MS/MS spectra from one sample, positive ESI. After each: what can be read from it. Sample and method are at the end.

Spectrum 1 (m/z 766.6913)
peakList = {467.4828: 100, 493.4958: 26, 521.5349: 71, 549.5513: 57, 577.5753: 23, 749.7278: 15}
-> Best ion formula, uncertain: C47H92NO6+. A better scan would help confirm this. Elutes at 26.6 min.

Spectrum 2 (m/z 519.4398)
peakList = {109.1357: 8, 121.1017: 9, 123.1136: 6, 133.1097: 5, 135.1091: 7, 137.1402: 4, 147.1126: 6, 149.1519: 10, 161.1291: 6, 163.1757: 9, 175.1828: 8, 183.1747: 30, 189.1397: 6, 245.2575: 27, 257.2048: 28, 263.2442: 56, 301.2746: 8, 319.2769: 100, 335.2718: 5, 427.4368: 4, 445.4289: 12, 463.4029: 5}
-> Composition C33H59O4+; not identified further. A better scan would help confirm this. Elutes at 26.7 min.

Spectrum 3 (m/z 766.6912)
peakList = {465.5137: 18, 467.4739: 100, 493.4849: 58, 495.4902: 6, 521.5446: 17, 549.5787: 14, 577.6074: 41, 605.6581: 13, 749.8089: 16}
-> Composition C47H92NO6+; not identified further. A better scan would help confirm this. Elutes at 26.8 min.

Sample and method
Sample origin: Homo sapiens
Instrument: LTQ Velos ETD
Study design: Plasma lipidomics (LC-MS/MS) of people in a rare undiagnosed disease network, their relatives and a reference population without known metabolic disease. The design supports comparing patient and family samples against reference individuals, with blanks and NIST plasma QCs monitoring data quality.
Method: LC-MS/MS lipidomics positive mode
Clinical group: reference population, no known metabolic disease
Material: blood plasma
Title: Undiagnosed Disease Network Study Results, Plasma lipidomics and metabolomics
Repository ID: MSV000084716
